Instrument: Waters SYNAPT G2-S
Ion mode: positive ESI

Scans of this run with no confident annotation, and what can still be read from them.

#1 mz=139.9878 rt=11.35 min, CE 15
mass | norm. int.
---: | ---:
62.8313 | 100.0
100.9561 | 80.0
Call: Reads as inorganic or metal-containing ion. This scan alone may not settle the call.

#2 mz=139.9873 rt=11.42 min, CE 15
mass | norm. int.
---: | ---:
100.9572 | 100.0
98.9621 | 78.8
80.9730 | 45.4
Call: Reads as inorganic or metal-containing ion. This scan alone may not settle the call.

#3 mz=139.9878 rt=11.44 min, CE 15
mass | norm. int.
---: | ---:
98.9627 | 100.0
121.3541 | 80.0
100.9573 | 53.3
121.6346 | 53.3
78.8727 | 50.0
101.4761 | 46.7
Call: Reads as inorganic or metal-containing ion. This scan alone may not settle the call.

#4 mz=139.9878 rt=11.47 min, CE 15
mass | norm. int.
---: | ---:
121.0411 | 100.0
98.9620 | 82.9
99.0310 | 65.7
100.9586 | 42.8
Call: Reads as inorganic or metal-containing ion. This scan alone may not settle the call.

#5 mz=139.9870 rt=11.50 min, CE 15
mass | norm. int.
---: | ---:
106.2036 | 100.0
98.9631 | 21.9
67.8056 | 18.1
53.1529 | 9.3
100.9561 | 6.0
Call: Reads as inorganic or metal-containing ion. This scan alone may not settle the call.

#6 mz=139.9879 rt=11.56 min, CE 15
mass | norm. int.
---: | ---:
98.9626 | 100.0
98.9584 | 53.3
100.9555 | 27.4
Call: Reads as inorganic or metal-containing ion. This scan alone may not settle the call.

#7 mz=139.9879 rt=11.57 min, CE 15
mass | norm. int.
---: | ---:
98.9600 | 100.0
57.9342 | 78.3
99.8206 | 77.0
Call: Reads as inorganic or metal-containing ion. This scan alone may not settle the call.

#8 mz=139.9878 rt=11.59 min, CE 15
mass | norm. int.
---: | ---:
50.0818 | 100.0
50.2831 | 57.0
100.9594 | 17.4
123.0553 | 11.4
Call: Reads as inorganic or metal-containing ion. This scan alone may not settle the call.
